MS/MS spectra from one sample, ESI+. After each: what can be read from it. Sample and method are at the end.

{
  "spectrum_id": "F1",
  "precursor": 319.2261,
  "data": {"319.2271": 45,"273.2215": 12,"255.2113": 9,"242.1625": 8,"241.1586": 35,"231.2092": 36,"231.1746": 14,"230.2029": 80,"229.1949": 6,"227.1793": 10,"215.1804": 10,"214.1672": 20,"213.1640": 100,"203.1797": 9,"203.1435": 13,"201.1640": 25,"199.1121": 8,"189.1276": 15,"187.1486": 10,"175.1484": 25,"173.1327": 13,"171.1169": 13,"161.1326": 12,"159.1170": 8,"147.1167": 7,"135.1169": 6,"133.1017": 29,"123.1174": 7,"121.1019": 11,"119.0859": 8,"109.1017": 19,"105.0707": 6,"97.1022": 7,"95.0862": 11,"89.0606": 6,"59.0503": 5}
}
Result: C20H31O3+; most likely C20H30O3 as [M+H]+. No structure assigned. It comes off at 920 s.
Annotated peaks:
m/z 319.2271 C20H31O3+ (precursor)
m/z 273.2215 C19H29O+
m/z 255.2113 C19H27+
m/z 241.1586 C17H21O+
m/z 231.1746 C16H23O+
m/z 230.2029 C17H26+•
m/z 229.1949 C17H25+
m/z 227.1793 C17H23+
m/z 215.1804 C16H23+
m/z 213.1640 C16H21+
m/z 203.1797 C15H23+
m/z 203.1435 C14H19O+
m/z 201.1640 C15H21+
m/z 189.1276 C13H17O+
m/z 187.1486 C14H19+
m/z 175.1484 C13H19+
m/z 173.1327 C13H17+
m/z 171.1169 C13H15+
m/z 161.1326 C12H17+
m/z 159.1170 C12H15+
m/z 147.1167 C11H15+
m/z 135.1169 C10H15+
m/z 133.1017 C10H13+
m/z 123.1174 C9H15+
m/z 121.1019 C9H13+
m/z 119.0859 C9H11+
m/z 109.1017 C8H13+
m/z 105.0707 C8H9+
m/z 97.1022 C7H13+
m/z 95.0862 C7H11+
m/z 59.0503 C3H7O+

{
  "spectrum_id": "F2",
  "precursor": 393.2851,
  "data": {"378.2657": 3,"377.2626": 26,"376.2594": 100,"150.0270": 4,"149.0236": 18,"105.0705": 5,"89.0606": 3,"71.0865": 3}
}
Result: Best ion formula, uncertain: C21H37N4O3+. It comes off at 924 s.
Ranked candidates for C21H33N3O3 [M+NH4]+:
CC(C)(C)C(=O)Nc1cc(NC(=O)C(C)(C)C)cc(NC(=O)C(C)(C)C)c1 (0.25)
something else (0.75)
Annotated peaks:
m/z 376.2594 C21H34N3O3+
m/z 149.0236 C8H5O3+
m/z 105.0705 C8H9+

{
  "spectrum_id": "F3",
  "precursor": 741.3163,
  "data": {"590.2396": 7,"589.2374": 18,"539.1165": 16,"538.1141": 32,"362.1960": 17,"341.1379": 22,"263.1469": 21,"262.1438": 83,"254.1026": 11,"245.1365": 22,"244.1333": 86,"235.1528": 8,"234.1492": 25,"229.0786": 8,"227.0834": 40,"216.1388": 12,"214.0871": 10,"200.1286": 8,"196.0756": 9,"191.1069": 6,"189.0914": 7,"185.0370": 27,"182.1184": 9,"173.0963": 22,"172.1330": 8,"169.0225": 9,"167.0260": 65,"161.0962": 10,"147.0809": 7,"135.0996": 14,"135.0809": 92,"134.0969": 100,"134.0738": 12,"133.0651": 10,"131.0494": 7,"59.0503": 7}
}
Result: Fragments with one fitting formula: 135.0809 C9H11O+, 134.0969 C9H12N+. No confident formula. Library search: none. It comes off at 923 s.

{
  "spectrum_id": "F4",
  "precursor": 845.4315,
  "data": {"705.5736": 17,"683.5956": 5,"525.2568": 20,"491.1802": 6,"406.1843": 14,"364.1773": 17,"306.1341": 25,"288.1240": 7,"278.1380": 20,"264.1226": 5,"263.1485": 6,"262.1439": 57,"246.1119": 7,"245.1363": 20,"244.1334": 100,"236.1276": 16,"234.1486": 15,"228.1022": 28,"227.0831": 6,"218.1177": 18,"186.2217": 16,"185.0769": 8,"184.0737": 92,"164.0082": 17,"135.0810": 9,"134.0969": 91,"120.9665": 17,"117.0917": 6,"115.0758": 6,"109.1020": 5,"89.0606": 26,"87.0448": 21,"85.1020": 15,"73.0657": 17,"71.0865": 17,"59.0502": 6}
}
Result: Fragments with one fitting formula: 135.0810 C9H11O+, 134.0969 C9H12N+, 117.0917 C6H13O2+, 115.0758 C6H11O2+, 89.0606 C4H9O2+, 87.0448 C4H7O2+, 85.1020 C6H13+, 73.0657 C4H9O+. No confident formula. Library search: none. It comes off at 925 s.

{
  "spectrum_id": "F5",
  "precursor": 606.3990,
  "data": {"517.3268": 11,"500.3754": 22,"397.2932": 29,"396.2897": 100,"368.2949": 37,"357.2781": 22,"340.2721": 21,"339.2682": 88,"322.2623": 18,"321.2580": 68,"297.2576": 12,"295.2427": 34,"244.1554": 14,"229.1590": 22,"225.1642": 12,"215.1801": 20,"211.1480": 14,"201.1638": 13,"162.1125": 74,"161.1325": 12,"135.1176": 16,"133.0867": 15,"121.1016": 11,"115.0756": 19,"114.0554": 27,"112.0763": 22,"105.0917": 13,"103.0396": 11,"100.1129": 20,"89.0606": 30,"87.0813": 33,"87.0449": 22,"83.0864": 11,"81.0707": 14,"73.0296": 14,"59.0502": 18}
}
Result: Best ion formula, uncertain: C34H56NO8+. It comes off at 921 s.
Annotated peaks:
m/z 500.3754 C31H50NO4+
m/z 396.2897 C26H38NO2+
m/z 368.2949 C25H38NO+
m/z 339.2682 C24H35O+
m/z 321.2580 C24H33+
m/z 297.2576 C22H33+
m/z 295.2427 C22H31+
m/z 244.1554 C12H22NO4+
m/z 229.1590 C16H21O+
m/z 225.1642 C17H21+
m/z 215.1801 C16H23+
m/z 211.1480 C16H19+
m/z 201.1638 C15H21+
m/z 162.1125 C7H16NO3+
m/z 161.1325 C12H17+
m/z 135.1176 C10H15+
m/z 121.1016 C9H13+
m/z 115.0756 C6H11O2+
m/z 114.0554 C5H8NO2+
m/z 112.0763 C6H10NO+
m/z 105.0917 C5H13O2+
m/z 103.0396 C4H7O3+
m/z 100.1129 C6H14N+
m/z 87.0813 C5H11O+
m/z 87.0449 C4H7O2+
m/z 83.0864 C6H11+
m/z 81.0707 C6H9+
m/z 73.0296 C3H5O2+
m/z 59.0502 C3H7O+

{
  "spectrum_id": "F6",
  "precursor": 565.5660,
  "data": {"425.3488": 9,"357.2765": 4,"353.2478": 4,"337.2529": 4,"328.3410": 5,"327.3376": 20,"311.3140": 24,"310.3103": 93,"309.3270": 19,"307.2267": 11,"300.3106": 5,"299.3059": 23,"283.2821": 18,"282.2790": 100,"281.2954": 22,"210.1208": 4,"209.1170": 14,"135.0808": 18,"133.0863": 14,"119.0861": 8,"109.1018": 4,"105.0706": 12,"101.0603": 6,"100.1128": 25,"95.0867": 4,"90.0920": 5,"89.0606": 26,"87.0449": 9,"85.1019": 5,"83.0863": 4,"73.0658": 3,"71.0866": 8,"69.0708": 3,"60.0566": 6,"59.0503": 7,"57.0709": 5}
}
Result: Tentatively N-[2-(hexadecanoylamino)ethyl]octadecanamide, CCCCCCCCCCCCCCCCCC(=O)NCCNC(=O)CCCCCCCCCCCCCCC or a related isomer (C36H72N2O2, [M+H]+). It comes off at 923 s.
Ranked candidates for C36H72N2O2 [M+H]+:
N-[2-(hexadecanoylamino)ethyl]octadecanamide, CCCCCCCCCCCCCCCCCC(=O)NCCNC(=O)CCCCCCCCCCCCCCC (0.69)
something else (0.31)
Annotated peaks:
m/z 327.3376 C20H43N2O+
m/z 310.3103 C20H40NO+
m/z 309.3270 C20H41N2+
m/z 299.3059 C18H39N2O+
m/z 282.2790 C18H36NO+
m/z 281.2954 C18H37N2+
m/z 135.0808 C9H11O+
m/z 119.0861 C9H11+
m/z 109.1018 C8H13+
m/z 105.0706 C8H9+
m/z 101.0603 C5H9O2+
m/z 100.1128 C6H14N+
m/z 90.0920 C4H12NO+
m/z 87.0449 C4H7O2+
m/z 85.1019 C6H13+
m/z 83.0863 C6H11+
m/z 71.0866 C5H11+
m/z 57.0709 C4H9+

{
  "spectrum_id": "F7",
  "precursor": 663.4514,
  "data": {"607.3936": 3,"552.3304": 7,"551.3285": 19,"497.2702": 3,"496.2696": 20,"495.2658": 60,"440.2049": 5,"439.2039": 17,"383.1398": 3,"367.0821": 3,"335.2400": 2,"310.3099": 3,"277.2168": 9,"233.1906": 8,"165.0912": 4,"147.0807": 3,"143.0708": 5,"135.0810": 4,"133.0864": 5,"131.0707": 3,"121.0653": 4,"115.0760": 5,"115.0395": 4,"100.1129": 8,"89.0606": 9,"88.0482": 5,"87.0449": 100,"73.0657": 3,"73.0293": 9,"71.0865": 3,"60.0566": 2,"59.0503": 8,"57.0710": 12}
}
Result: Best ion formula, uncertain: C42H64O4P+. It comes off at 924 s.

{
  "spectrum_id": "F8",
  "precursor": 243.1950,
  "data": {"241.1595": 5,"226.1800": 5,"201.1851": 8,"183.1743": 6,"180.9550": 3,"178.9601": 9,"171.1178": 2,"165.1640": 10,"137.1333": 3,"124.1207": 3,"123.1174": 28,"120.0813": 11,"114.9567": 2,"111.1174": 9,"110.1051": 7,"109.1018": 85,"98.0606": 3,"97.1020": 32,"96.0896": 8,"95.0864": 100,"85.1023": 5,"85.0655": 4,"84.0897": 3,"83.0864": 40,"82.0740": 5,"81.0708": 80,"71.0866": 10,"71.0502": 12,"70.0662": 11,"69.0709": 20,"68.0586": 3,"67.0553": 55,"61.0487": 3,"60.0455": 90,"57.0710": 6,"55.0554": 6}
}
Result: Fragments with one fitting formula: 165.1640 C12H21+, 123.1174 C9H15+, 111.1174 C8H15+, 109.1018 C8H13+, 97.1020 C7H13+, 95.0864 C7H11+, 83.0864 C6H11+, 81.0708 C6H9+. No confident formula. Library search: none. It comes off at 924 s.

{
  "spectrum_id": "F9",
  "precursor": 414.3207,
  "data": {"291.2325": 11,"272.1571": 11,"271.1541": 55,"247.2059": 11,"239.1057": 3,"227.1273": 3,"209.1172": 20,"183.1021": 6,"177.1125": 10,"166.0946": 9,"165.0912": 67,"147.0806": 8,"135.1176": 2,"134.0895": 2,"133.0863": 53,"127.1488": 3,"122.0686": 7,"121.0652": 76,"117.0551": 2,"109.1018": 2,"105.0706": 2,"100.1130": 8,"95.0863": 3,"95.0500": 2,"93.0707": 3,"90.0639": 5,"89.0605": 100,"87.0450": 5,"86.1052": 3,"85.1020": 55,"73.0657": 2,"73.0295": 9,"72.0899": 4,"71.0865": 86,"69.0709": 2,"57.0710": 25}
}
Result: Tentatively nonoxynol 4, CCCCCCCCCc1ccc(OCCOCCOCCOCCO)cc1 or a related isomer (C23H40O5, [M+NH4]+). It comes off at 926 s.
Ranked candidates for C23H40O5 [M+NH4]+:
CCCCCCC(C)(C)c1ccc(OCCOCCOCCOCCO)cc1 (0.30)
nonoxynol 4, CCCCCCCCCc1ccc(OCCOCCOCCOCCO)cc1 (0.15)
something else (0.55)
Annotated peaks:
m/z 271.1541 C14H23O5+
m/z 209.1172 C12H17O3+
m/z 183.1021 C10H15O3+
m/z 165.0912 C10H13O2+
m/z 147.0806 C10H11O+
m/z 121.0652 C8H9O+
m/z 87.0450 C4H7O2+
m/z 85.1020 C6H13+
m/z 73.0295 C3H5O2+
m/z 71.0865 C5H11+
m/z 57.0710 C4H9+

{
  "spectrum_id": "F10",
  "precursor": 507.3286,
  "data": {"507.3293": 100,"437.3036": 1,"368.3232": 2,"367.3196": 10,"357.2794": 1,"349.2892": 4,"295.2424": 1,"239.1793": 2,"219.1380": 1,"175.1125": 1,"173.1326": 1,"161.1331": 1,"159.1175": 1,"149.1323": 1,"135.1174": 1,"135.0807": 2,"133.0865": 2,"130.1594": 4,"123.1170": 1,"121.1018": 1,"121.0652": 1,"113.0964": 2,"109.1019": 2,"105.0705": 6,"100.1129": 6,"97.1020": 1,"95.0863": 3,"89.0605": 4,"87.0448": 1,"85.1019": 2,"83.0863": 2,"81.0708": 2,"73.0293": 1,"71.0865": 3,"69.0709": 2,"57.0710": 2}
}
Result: Best ion formula, uncertain: C27H48NaO7+. Another ion of the same compound would help confirm this. It comes off at 926 s.
Annotated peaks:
m/z 507.3293 C27H48NaO7+ (precursor)
m/z 367.3196 C21H44NaO3+
m/z 357.2794 C24H37O2+
m/z 239.1793 C18H23+
m/z 219.1380 C14H19O2+
m/z 175.1125 C12H15O+
m/z 173.1326 C13H17+
m/z 161.1331 C12H17+
m/z 159.1175 C12H15+
m/z 149.1323 C11H17+
m/z 135.1174 C10H15+
m/z 135.0807 C9H11O+
m/z 123.1170 C9H15+
m/z 121.1018 C9H13+
m/z 121.0652 C8H9O+
m/z 113.0964 C7H13O+
m/z 109.1019 C8H13+
m/z 105.0705 C8H9+
m/z 97.1020 C7H13+
m/z 95.0863 C7H11+
m/z 87.0448 C4H7O2+
m/z 85.1019 C6H13+
m/z 83.0863 C6H11+
m/z 81.0708 C6H9+
m/z 73.0293 C3H5O2+
m/z 71.0865 C5H11+
m/z 69.0709 C5H9+
m/z 57.0710 C4H9+

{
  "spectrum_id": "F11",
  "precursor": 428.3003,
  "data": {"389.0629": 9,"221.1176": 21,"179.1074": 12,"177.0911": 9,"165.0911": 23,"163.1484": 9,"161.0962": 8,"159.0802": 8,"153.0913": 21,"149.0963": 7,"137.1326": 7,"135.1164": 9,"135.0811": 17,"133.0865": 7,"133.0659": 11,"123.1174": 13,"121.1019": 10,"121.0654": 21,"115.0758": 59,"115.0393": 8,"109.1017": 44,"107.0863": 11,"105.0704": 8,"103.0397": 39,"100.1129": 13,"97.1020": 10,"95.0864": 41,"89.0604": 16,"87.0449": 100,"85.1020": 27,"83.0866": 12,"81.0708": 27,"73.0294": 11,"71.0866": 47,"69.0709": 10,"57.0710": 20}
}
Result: C23H42NO6+; most likely C23H38O6 as [M+NH4]+. No structure assigned. It comes off at 917 s.
Annotated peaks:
m/z 221.1176 C13H17O3+
m/z 179.1074 C11H15O2+
m/z 177.0911 C11H13O2+
m/z 165.0911 C10H13O2+
m/z 163.1484 C12H19+
m/z 161.0962 C11H13O+
m/z 159.0802 C11H11O+
m/z 153.0913 C9H13O2+
m/z 149.0963 C10H13O+
m/z 137.1326 C10H17+
m/z 135.1164 C10H15+
m/z 135.0811 C9H11O+
m/z 133.0659 C9H9O+
m/z 123.1174 C9H15+
m/z 121.1019 C9H13+
m/z 121.0654 C8H9O+
m/z 115.0758 C6H11O2+
m/z 115.0393 C5H7O3+
m/z 109.1017 C8H13+
m/z 107.0863 C8H11+
m/z 105.0704 C8H9+
m/z 103.0397 C4H7O3+
m/z 97.1020 C7H13+
m/z 95.0864 C7H11+
m/z 87.0449 C4H7O2+
m/z 85.1020 C6H13+
m/z 83.0866 C6H11+
m/z 81.0708 C6H9+
m/z 73.0294 C3H5O2+
m/z 71.0866 C5H11+
m/z 69.0709 C5H9+
m/z 57.0710 C4H9+

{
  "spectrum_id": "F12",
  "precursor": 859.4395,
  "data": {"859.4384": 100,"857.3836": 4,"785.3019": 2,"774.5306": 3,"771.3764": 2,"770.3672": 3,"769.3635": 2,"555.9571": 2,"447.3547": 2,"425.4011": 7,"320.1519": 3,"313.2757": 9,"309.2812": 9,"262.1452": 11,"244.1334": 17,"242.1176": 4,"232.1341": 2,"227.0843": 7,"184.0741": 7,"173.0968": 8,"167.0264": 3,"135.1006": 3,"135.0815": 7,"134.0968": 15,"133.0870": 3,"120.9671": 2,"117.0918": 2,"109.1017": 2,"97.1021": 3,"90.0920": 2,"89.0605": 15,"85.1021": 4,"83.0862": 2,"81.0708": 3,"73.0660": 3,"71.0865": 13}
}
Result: Fragments with one fitting formula: 135.0815 C9H11O+, 134.0968 C9H12N+, 133.0870 C6H13O3+, 117.0918 C6H13O2+, 109.1017 C8H13+, 97.1021 C7H13+, 90.0920 C4H12NO+, 89.0605 C4H9O2+, 85.1021 C6H13+, 83.0862 C6H11+, 81.0708 C6H9+. No confident formula. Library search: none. It comes off at 923 s.

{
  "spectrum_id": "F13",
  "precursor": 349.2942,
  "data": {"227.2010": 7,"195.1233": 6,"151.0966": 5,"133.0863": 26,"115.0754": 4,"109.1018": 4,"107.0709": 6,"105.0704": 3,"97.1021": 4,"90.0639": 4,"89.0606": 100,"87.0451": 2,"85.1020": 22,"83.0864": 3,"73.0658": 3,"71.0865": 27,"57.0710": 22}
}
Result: [M+H]+ of C19H40O5; probably 2-[2-[2-(2-undecoxyethoxy)ethoxy]ethoxy]ethanol, CCCCCCCCCCCOCCOCCOCCOCCO or a near isomer. Likely class: Organooxygen compounds. It comes off at 925 s.
Ranked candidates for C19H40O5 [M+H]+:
2-[2-[2-(2-undecoxyethoxy)ethoxy]ethoxy]ethanol, CCCCCCCCCCCOCCOCCOCCOCCO (0.71)
something else (0.29)
Annotated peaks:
m/z 195.1233 C8H19O5+
m/z 151.0966 C6H15O4+
m/z 115.0754 C6H11O2+
m/z 107.0709 C4H11O3+
m/z 85.1020 C6H13+
m/z 71.0865 C5H11+
m/z 57.0710 C4H9+

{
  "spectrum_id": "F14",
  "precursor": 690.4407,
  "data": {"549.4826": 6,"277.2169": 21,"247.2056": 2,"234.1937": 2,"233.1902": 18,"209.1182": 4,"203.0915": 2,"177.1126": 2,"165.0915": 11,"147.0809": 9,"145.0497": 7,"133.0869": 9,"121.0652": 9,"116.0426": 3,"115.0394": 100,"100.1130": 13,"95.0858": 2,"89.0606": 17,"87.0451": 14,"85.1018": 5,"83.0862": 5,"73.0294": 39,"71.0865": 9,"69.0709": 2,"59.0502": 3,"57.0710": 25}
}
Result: Fragments with one fitting formula: 133.0869 C6H13O3+, 121.0652 C8H9O+, 115.0394 C5H7O3+, 100.1130 C6H14N+, 89.0606 C4H9O2+, 87.0451 C4H7O2+. No confident formula. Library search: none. It comes off at 922 s.

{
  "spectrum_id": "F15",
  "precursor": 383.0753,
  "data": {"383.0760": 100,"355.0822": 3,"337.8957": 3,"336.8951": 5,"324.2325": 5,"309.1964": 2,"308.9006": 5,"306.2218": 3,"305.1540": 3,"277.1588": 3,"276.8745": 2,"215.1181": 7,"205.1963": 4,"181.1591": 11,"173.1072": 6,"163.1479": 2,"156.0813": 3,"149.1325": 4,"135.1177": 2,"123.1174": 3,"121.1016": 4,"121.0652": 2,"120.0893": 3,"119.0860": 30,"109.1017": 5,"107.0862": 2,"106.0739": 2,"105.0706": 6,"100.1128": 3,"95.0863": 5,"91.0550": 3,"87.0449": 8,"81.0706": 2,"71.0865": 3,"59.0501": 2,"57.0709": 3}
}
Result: Best ion formula, uncertain: C20H15O8+. It comes off at 924 s.

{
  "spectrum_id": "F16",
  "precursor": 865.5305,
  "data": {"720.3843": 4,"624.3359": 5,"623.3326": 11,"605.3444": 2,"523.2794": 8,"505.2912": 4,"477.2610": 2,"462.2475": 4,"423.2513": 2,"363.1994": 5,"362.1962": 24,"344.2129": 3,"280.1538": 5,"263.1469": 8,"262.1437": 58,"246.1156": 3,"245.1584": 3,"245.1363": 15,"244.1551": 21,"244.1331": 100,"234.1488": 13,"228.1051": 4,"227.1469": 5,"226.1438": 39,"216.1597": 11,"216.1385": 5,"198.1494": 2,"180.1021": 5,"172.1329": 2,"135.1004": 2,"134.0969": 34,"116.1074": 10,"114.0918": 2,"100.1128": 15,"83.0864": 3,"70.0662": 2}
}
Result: Fragments with one fitting formula: 134.0969 C9H12N+, 116.1074 C6H14NO+, 100.1128 C6H14N+. No confident formula. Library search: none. It comes off at 919 s.

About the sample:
Organism: Fusarium fujikuroi
MS platform: Q Exactive
Treatment: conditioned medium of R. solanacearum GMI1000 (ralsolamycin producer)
Material: culture extract
Medium: high-nitrogen ICI medium (60 mM NH4NO3)
Title: Fusarium
